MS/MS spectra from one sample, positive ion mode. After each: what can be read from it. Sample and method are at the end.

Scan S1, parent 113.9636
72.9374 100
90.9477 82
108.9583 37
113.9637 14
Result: Likely iron adduct ion: FeC2H4NO+. Confidence 0.97. Elutes at 275 s.

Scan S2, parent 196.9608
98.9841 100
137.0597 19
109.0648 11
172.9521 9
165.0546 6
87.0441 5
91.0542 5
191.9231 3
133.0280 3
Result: Possibly a dimer of the ion at 98.9841. Losses from the precursor: H3PO4 to 98.9841. Elutes at 242 s.

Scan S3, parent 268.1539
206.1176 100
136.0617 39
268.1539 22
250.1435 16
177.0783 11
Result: Losses from the precursor: H2O to 250.1435. Best ion formula, uncertain: C14H22NO4+. Confidence 0.67. Elutes at 248 s.

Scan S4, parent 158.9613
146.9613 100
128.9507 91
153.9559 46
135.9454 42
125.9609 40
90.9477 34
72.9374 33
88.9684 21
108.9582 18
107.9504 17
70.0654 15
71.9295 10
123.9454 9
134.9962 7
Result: Likely inorganic or metal-containing ion. Confidence 0.80. Elutes at 249 s.

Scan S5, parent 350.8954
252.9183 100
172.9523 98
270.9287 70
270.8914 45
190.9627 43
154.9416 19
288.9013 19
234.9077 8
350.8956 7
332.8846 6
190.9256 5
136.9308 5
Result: Likely inorganic or metal-containing ion. Confidence 0.80. Elutes at 241 s.

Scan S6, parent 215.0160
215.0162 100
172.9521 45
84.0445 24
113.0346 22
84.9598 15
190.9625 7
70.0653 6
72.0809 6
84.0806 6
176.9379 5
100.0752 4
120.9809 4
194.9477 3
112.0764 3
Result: Likely inorganic or metal-containing ion. Confidence 0.80. Elutes at 273 s.

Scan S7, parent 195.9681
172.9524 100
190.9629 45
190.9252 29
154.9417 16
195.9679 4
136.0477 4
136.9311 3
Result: Likely inorganic or metal-containing ion. A better scan would help confirm this. Confidence 0.78. Elutes at 244 s.

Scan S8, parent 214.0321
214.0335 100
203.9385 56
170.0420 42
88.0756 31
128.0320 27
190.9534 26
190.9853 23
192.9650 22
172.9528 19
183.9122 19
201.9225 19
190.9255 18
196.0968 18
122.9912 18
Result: Losses from the precursor: CO2 to 170.0420, C3H2O3 to 128.0320. Ion C6H9NNaO6+, likely [M+Na]+ of C6H9NO6; structure open. Elutes at 270 s.

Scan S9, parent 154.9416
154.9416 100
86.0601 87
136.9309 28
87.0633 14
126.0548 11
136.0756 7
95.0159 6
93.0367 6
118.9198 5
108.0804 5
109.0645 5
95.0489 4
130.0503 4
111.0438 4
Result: Losses from the precursor: H2O to 136.9309. Elutes at 239 s.

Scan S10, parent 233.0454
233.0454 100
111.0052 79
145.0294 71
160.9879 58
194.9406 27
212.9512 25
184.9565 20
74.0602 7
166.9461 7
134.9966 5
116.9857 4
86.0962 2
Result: Best ion formula, uncertain: C7H14NaO5S+. Confidence 0.58. Elutes at 269 s.

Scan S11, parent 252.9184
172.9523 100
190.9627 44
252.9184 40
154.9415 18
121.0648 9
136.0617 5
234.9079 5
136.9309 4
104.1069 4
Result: Likely inorganic or metal-containing ion. Confidence 0.80. Elutes at 248 s.

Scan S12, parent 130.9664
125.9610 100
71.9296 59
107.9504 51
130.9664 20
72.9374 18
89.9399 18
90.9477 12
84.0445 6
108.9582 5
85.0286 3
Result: Likely inorganic or metal-containing ion. Confidence 0.80. Elutes at 259 s.

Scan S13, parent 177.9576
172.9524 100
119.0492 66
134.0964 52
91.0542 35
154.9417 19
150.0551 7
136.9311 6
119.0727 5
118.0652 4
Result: Not annotated. Elutes at 243 s.

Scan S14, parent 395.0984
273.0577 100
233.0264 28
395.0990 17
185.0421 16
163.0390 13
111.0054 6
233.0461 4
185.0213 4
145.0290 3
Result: Best ion formula, uncertain: C13H24NaO10S+. A better scan would help confirm this. Confidence 0.71. Elutes at 280 s.

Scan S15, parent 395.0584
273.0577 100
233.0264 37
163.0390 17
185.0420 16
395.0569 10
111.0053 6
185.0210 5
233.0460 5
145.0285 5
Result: Best ion formula, uncertain: C15H16NaO11+. A better scan would help confirm this. Elutes at 282 s.

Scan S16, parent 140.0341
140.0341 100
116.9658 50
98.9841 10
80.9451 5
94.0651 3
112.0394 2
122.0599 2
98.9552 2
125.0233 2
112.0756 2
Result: Best ion formula, uncertain: C6H6NO3+. Elutes at 252 s.

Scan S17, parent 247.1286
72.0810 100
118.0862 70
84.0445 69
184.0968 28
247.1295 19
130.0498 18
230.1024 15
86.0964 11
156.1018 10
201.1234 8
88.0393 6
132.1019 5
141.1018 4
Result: Losses from the precursor: NH3 to 230.1024, C5H7NO3 to 118.0862. [M+H]+ of C10H18N2O5, probably gamma-glutamylvaline, CC(C)C(NC(=O)CCC(N)C(=O)O)C(=O)O. Confidence 0.70. Elutes at 251 s.
Chance of each structure for C10H18N2O5 [M+H]+: gamma-glutamylvaline, CC(C)C(NC(=O)CCC(N)C(=O)O)C(=O)O, p=70%; 2-amino-5-[[(1S)-1-carboxybutyl]amino]-5-oxopentanoic acid, CCCC(NC(=O)CCC(N)C(=O)O)C(=O)O, p=4%; not listed, p=26%

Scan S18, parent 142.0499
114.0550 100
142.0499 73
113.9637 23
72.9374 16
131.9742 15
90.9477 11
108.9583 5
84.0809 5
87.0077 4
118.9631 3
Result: Losses from the precursor: CO to 114.0550. Best ion formula, uncertain: C6H8NO3+. Confidence 0.66. Elutes at 262 s.

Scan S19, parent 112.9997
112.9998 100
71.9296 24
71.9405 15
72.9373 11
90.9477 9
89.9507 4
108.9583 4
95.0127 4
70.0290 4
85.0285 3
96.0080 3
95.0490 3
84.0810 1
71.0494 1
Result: Best ion formula, uncertain: CH6O4P+. A better scan would help confirm this. Elutes at 254 s.

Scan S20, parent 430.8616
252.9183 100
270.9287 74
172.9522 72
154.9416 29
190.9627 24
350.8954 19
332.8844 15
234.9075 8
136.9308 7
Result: Likely inorganic or metal-containing ion. Confidence 0.80. Elutes at 240 s.

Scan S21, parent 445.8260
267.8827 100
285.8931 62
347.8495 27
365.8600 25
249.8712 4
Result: Likely inorganic or metal-containing ion. Confidence 0.80. Elutes at 240 s.

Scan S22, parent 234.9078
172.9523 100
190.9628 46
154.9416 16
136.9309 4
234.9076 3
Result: Likely inorganic or metal-containing ion. Confidence 0.80. Elutes at 240 s.

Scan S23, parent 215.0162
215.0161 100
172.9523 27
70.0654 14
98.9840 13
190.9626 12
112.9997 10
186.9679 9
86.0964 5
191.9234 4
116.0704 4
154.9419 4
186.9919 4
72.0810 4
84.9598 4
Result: No annotation. Elutes at 251 s.

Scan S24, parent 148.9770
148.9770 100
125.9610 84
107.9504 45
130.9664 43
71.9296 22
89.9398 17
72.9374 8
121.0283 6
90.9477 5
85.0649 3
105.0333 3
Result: Likely iron adduct ion: FeC2H7NO3+. Confidence 0.97. Elutes at 276 s.

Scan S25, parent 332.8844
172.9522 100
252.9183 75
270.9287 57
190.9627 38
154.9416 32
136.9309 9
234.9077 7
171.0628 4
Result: Likely inorganic or metal-containing ion. Confidence 0.80. Elutes at 240 s.

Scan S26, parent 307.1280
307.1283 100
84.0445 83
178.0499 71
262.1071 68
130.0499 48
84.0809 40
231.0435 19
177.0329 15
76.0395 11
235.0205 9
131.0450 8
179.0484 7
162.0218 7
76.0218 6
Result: Losses from the precursor: CH3NO to 262.1071. Fragments with one fitting formula: 130.0499 C5H8NO3+, 84.0809 C5H10N+, 84.0445 C4H6NO+. Commonly read as 84.0809 (lysine or pipecolate immonium), 84.0445 (glutamate or glutamine fragment), though other structures fit. Ranked ion formulas (unconfirmed): C15H19N2O5+ (score 0.28, explains 79%). Elutes at 249 s.

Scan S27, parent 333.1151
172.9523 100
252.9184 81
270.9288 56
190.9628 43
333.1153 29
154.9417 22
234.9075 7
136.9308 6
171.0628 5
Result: Composition C12H22NaO9+; not identified further. A better scan would help confirm this. Some main peaks are unassigned, so the spectrum may be mixed. Elutes at 242 s.

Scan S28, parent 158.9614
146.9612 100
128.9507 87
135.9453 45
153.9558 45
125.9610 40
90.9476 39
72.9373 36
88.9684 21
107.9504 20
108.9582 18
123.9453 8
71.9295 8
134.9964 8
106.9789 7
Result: Likely inorganic or metal-containing ion. Confidence 0.80. Elutes at 276 s.

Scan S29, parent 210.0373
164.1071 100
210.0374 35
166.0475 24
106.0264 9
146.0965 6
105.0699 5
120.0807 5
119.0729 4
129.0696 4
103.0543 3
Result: Losses from the precursor: CO2 to 166.0475. Ion C7H9NNaO5+, likely [M+Na]+ of C7H9NO5; structure open. Some main peaks are unassigned, so the spectrum may be mixed. Elutes at 257 s.

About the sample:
Species: Solanum lycopersicum
Mass spectrometer: Q Exactive
Preparation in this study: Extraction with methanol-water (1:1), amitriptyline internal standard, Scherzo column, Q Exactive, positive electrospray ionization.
This injection: extract: methanol-water (1:1); method: Scherzo column, positive ESI, Q Exactive; material: Leaves
Title: Tomato Endophyte Positive Mode
MassIVE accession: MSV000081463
